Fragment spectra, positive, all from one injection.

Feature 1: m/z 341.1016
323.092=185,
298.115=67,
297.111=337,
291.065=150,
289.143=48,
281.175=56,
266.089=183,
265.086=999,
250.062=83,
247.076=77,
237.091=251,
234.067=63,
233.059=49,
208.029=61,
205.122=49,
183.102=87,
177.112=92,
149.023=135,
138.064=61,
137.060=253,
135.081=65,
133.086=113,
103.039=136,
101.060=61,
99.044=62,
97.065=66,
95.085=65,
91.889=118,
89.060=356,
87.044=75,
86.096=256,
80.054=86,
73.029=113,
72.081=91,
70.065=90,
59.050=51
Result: Mass differences fit H2O to 323.092, CO2 to 297.111. Fragments with one fitting formula: 135.081 C9H11O+, 133.086 C6H13O3+, 103.039 C4H7O3+, 101.060 C5H9O2+, 99.044 C5H7O2+, 97.065 C6H9O+, 95.085 C7H11+, 89.060 C4H9O2+, 87.044 C4H7O2+, 86.096 C5H12N+, 73.029 C3H5O2+, 72.081 C4H10N+, 70.065 C4H8N+, 59.050 C3H7O+. Elutes at 2.9 min.

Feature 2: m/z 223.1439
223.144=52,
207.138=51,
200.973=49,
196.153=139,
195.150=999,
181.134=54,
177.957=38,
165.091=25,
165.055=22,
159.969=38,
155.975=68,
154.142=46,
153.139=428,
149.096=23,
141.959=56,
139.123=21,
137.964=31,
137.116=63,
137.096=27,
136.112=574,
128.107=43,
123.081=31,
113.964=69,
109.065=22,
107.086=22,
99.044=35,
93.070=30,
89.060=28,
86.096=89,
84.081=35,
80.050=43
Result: Ion formula probably C12H19N2O2+. Elutes at 3.1 min.
Assigned peaks: 80.050: C5H6N+ | 86.096: C5H12N+ | 128.107: C7H14NO+ (loss of C5H5NO) | 136.112: C9H14N+ (loss of C3H5NO2) | 153.139: C9H17N2+ (loss of C3H2O2) | 181.134: C10H17N2O+ (loss of C2H2O) | 195.150: C11H19N2O+ (loss of CO) | 223.144: C12H19N2O2+ precursor

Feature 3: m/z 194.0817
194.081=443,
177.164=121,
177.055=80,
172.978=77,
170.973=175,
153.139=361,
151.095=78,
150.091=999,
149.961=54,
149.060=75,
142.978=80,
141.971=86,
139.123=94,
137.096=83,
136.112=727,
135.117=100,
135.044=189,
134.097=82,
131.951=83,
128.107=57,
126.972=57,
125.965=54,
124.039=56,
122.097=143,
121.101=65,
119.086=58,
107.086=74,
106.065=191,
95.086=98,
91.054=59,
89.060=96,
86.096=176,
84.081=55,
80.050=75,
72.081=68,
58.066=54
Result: Ion formula probably C10H12NO3+. Possibly formed in the source. Elutes at 3.0 min.

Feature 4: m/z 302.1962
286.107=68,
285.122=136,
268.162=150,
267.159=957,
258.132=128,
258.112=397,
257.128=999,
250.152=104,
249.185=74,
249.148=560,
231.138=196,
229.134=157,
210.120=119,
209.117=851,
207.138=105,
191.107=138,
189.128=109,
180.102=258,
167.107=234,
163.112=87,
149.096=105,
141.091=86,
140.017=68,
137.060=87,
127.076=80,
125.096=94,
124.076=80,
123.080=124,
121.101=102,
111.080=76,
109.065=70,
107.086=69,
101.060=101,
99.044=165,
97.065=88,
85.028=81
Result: Likely formula C15H24O5 ([M+NH4]+, ion C15H28NO5+). Elutes at 3.1 min.
Assigned peaks: 85.028: C4H5O2+ | 97.065: C6H9O+ | 99.044: C5H7O2+ | 101.060: C5H9O2+ | 107.086: C8H11+ | 109.065: C7H9O+ | 111.080: C7H11O+ | 121.101: C9H13+ | 123.080: C8H11O+ | 125.096: C8H13O+ | 127.076: C7H11O2+ | 137.060: C8H9O2+ | 141.091: C8H13O2+ | 149.096: C10H13O+ | 163.112: C11H15O+ | 167.107: C10H15O2+ | 189.128: C13H17O+ | 191.107: C12H15O2+ | 207.138: C13H19O2+ (loss of C2H9NO3) | 209.117: C12H17O3+ (loss of C3H11NO2) | 231.138: C15H19O2+ (loss of H9NO3) | 249.148: C15H21O3+ (loss of 2 H2O + NH3) | 267.159: C15H23O4+ (loss of H2O + NH3)

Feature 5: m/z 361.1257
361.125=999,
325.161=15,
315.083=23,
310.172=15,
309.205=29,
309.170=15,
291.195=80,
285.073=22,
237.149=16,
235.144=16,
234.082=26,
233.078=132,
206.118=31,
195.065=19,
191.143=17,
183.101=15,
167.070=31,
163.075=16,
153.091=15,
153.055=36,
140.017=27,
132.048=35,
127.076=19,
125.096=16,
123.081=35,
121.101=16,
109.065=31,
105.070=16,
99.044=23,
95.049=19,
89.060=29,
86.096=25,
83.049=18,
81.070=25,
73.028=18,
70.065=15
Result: Mass differences fit C2H6O to 315.083. Fragments with one fitting formula: 153.055 C8H9O3+, 127.076 C7H11O2+, 123.081 C8H11O+, 121.101 C9H13+, 109.065 C7H9O+, 105.070 C8H9+, 99.044 C5H7O2+, 95.049 C6H7O+, 89.060 C4H9O2+, 86.096 C5H12N+, 83.049 C5H7O+, 81.070 C6H9+, 73.028 C3H5O2+, 70.065 C4H8N+. Elutes at 3.0 min.

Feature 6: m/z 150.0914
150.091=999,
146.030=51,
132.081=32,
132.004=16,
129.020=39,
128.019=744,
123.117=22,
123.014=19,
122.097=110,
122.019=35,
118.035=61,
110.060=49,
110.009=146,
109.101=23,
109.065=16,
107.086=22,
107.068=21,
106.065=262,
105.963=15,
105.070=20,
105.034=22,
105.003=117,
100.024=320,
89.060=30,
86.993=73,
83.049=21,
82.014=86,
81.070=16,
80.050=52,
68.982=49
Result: Ion formula probably C9H12NO+. Another ion of the same compound would help confirm this. Elutes at 3.1 min.

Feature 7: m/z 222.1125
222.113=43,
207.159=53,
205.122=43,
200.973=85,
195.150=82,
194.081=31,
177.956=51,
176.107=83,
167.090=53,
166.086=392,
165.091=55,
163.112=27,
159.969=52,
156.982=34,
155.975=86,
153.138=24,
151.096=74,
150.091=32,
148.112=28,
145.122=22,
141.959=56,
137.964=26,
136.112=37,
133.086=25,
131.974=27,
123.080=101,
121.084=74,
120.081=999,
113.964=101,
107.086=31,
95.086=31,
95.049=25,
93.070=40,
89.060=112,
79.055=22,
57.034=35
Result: Tentatively 3-phenyl-2-(propanoylamino)propanoic acid, CCC(=O)NC(Cc1ccccc1)C(=O)O (C12H15NO3, [M+H]+). Class: Carboxylic acids and derivatives. Elutes at 3.0 min.
Possible structures for C12H15NO3 [M+H]+ (probability): 0.65 3-phenyl-2-(propanoylamino)propanoic acid, CCC(=O)NC(Cc1ccccc1)C(=O)O | 0.35 other
Assigned peaks: 120.081: C8H10N+ | 123.080: C8H11O+ (loss of C4H5NO2) | 165.091: C10H13O2+ (loss of C2H3NO) | 166.086: C9H12NO2+ (loss of C3H4O) | 176.107: C11H14NO+ (loss of CH2O2) | 222.113: C12H16NO3+ precursor

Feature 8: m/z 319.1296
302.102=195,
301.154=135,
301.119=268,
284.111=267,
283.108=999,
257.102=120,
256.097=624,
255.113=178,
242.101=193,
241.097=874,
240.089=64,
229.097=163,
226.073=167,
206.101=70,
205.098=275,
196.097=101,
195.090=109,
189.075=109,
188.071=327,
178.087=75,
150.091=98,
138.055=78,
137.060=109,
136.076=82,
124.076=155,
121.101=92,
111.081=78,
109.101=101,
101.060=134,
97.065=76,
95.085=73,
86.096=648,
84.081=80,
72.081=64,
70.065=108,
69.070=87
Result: Likely formula C16H18N2O5 ([M+H]+, ion C16H19N2O5+). Elutes at 2.9 min.
Assigned peaks: 69.070: C5H9+ | 70.065: C4H8N+ | 72.081: C4H10N+ | 84.081: C5H10N+ | 86.096: C5H12N+ | 95.085: C7H11+ | 97.065: C6H9O+ | 101.060: C5H9O2+ | 109.101: C8H13+ | 111.081: C7H11O+ | 121.101: C9H13+ | 124.076: C7H10NO+ | 136.076: C8H10NO+ | 137.060: C8H9O2+ | 138.055: C7H8NO2+ | 150.091: C9H12NO+ | 178.087: C10H12NO2+ | 188.071: C11H10NO2+ | 195.090: C10H13NO3+• | 196.097: C10H14NO3+ | 205.098: C11H13N2O2+ | 226.073: C13H10N2O2+• | 229.097: C13H13N2O2+ (loss of C3H6O3) | 241.097: C14H13N2O2+ (loss of C2H6O3) | 255.113: C15H15N2O2+ (loss of CH2O2 + H2O) | 256.097: C15H14NO3+ (loss of CH5NO2) | 283.108: C16H15N2O3+ (loss of 2 H2O) | 301.119: C16H17N2O4+ (loss of H2O) | 302.102: C16H16NO5+ (loss of NH3)

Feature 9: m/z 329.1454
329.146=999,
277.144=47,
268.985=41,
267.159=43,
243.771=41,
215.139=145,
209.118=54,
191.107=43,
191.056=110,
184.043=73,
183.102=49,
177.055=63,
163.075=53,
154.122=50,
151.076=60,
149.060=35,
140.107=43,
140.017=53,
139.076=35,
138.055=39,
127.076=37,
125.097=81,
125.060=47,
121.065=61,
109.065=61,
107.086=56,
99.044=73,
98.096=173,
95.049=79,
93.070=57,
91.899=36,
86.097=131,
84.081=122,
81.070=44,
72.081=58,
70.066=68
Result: Candidate ion formulas, none certain: C13H21N4O6+, score 0.35. Fragments with one fitting formula: 154.122 C9H16NO+, 140.107 C8H14NO+, 138.055 C7H8NO2+, 127.076 C7H11O2+, 125.097 C8H13O+, 125.060 C7H9O2+, 121.065 C8H9O+, 109.065 C7H9O+, 107.086 C8H11+, 99.044 C5H7O2+, 98.096 C6H12N+, 95.049 C6H7O+, 93.070 C7H9+, 86.097 C5H12N+, 84.081 C5H10N+, 81.070 C6H9+, 72.081 C4H10N+, 70.066 C4H8N+. Elutes at 2.9 min.

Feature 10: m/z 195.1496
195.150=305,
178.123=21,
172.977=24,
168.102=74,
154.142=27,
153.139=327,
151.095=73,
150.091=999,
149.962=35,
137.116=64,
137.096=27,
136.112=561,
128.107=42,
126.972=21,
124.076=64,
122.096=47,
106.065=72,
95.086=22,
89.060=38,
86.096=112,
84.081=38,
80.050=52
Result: Ion formula probably C11H19N2O+. Elutes at 3.1 min.
Assigned peaks: 80.050: C5H6N+ | 86.096: C5H12N+ | 106.065: C7H8N+ (loss of C4H11NO) | 122.096: C8H12N+ (loss of C3H7NO) | 124.076: C7H10NO+ (loss of C4H9N) | 128.107: C7H14NO+ (loss of C4H5N) | 136.112: C9H14N+ (loss of C2H5NO) | 150.091: C9H12NO+ (loss of C2H7N) | 153.139: C9H17N2+ (loss of C2H2O) | 195.150: C11H19N2O+ precursor

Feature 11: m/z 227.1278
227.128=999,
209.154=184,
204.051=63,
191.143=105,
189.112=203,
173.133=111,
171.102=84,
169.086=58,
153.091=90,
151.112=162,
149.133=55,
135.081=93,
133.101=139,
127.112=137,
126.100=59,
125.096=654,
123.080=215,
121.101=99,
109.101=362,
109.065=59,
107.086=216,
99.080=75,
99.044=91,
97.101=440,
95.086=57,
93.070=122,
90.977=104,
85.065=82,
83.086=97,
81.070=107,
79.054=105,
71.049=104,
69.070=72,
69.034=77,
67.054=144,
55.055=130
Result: Likely formula C12H18O4 ([M+H]+, ion C12H19O4+). Elutes at 2.9 min.
Assigned peaks: 55.055: C4H7+ | 67.054: C5H7+ | 69.034: C4H5O+ | 69.070: C5H9+ | 71.049: C4H7O+ | 79.054: C6H7+ | 81.070: C6H9+ | 83.086: C6H11+ | 85.065: C5H9O+ | 93.070: C7H9+ | 95.086: C7H11+ | 97.101: C7H13+ | 99.044: C5H7O2+ | 99.080: C6H11O+ | 107.086: C8H11+ | 109.065: C7H9O+ | 109.101: C8H13+ | 121.101: C9H13+ | 123.080: C8H11O+ | 125.096: C8H13O+ | 127.112: C8H15O+ | 133.101: C10H13+ (loss of C2H6O4) | 135.081: C9H11O+ (loss of C3H8O3) | 149.133: C11H17+ (loss of CH2O4) | 151.112: C10H15O+ (loss of C2H4O3) | 153.091: C9H13O2+ (loss of C3H6O2) | 169.086: C9H13O3+ (loss of C3H6O) | 171.102: C9H15O3+ (loss of C3H4O) | 189.112: C9H17O4+ (loss of C3H2) | 227.128: C12H19O4+ precursor

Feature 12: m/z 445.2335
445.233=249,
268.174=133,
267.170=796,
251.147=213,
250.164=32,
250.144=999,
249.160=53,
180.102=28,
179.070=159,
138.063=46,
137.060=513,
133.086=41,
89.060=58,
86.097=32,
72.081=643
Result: Tentatively JBIR-94, COc1cc(CCC(=O)NCCCCNC(=O)CCc2ccc(O)c(OC)c2)ccc1O (C24H32N2O6, [M+H]+). Elutes at 3.1 min.
Possible structures for C24H32N2O6 [M+H]+ (probability): 0.69 JBIR-94, COc1cc(CCC(=O)NCCCCNC(=O)CCc2ccc(O)c(OC)c2)ccc1O | 0.31 other
Assigned peaks: 72.081: C4H10N+ | 137.060: C8H9O2+ | 179.070: C10H11O3+ | 249.160: C14H21N2O2+ | 250.144: C14H20NO3+ | 267.170: C14H23N2O3+ | 445.233: C24H33N2O6+ precursor

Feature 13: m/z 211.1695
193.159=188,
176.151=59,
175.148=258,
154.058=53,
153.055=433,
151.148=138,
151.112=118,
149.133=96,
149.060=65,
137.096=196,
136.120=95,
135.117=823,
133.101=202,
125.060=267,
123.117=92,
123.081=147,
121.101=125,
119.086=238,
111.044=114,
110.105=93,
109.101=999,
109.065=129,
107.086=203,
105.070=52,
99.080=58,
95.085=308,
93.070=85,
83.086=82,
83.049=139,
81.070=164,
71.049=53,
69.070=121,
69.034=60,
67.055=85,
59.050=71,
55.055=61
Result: Likely formula C13H22O2 ([M+H]+, ion C13H23O2+). Elutes at 3.0 min.
Assigned peaks: 55.055: C4H7+ | 59.050: C3H7O+ | 67.055: C5H7+ | 69.034: C4H5O+ | 69.070: C5H9+ | 71.049: C4H7O+ | 81.070: C6H9+ | 83.049: C5H7O+ | 83.086: C6H11+ | 93.070: C7H9+ | 95.085: C7H11+ | 99.080: C6H11O+ | 105.070: C8H9+ | 107.086: C8H11+ | 109.065: C7H9O+ | 109.101: C8H13+ | 111.044: C6H7O2+ | 121.101: C9H13+ (loss of C4H10O2) | 123.081: C8H11O+ (loss of C5H12O) | 123.117: C9H15+ (loss of C4H8O2) | 125.060: C7H9O2+ (loss of C6H14) | 133.101: C10H13+ (loss of C3H10O2) | 135.117: C10H15+ (loss of C3H8O2) | 137.096: C9H13O+ (loss of C4H10O) | 149.133: C11H17+ (loss of C2H6O2) | 151.112: C10H15O+ (loss of C3H8O) | 151.148: C11H19+ (loss of C2H4O2) | 175.148: C13H19+ (loss of 2 H2O) | 193.159: C13H21O+ (loss of H2O)

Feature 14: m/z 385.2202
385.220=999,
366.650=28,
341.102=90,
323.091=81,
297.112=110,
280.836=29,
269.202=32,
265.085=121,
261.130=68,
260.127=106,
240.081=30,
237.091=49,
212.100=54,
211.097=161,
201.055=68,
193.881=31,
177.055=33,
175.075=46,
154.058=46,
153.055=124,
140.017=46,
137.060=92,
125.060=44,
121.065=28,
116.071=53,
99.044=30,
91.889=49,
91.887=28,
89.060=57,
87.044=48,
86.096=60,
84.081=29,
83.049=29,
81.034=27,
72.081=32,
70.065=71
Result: Fragments with one fitting formula: 153.055 C8H9O3+, 137.060 C8H9O2+, 125.060 C7H9O2+, 121.065 C8H9O+, 116.071 C5H10NO2+, 99.044 C5H7O2+, 89.060 C4H9O2+, 87.044 C4H7O2+, 86.096 C5H12N+, 84.081 C5H10N+, 83.049 C5H7O+, 81.034 C5H5O+, 72.081 C4H10N+, 70.065 C4H8N+. Elutes at 2.9 min.

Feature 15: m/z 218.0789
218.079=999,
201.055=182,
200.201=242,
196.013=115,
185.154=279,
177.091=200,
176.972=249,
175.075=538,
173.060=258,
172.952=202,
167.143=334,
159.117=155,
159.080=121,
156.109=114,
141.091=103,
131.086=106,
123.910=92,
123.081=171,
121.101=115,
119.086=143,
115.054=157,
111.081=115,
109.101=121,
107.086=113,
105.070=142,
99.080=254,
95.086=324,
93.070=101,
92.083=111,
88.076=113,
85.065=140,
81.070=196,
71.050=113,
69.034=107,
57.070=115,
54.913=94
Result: Ion formula probably C10H13NNaO3+. Another ion of the same compound would help confirm this. Elutes at 3.1 min.

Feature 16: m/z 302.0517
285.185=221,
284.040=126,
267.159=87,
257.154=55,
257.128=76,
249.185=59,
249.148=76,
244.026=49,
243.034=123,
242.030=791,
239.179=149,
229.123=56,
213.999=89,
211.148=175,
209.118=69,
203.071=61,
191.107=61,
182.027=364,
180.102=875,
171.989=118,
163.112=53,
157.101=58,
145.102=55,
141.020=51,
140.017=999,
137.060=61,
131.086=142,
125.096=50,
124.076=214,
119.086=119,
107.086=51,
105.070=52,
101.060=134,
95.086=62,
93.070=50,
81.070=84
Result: Candidate ion formulas, none certain: C12H16NO4S2+, score 0.70. The first would be C12H15NO4S2 as [M+H]+. Under C12H16NO4S2+: peaks explained: 284.040 C12H14NO3S2+, 242.030 C10H12NO2S2+, 213.999 C8H8NO2S2+, 203.071 C12H11O3+, 191.107 C12H15O2+, 182.027 C8H8NO2S+, 180.102 C10H14NO2+, 171.989 C6H6NOS2+, 163.112 C11H15O+, 157.101 C12H13+, 145.102 C11H13+, 140.017 C6H6NOS+, 137.060 C8H9O2+, 131.086 C10H11+, 125.096 C8H13O+, 124.076 C7H10NO+, 119.086 C9H11+, 107.086 C8H11+, 105.070 C8H9+, 101.060 C5H9O2+, 95.086 C7H11+, 93.070 C7H9+, 81.070 C6H9+. Mass differences fit H2O to 284.040, C2H4O2 to 242.030. Elutes at 3.1 min.

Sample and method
Sample origin: Homo sapiens
Instrument: Q Exactive
Preparation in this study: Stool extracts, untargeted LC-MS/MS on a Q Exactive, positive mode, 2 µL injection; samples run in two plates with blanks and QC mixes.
Clinical group: schizophrenia
Method: positive mode, Q Exactive
Material: stool
Study: Schizophrenia and aging study
Accession: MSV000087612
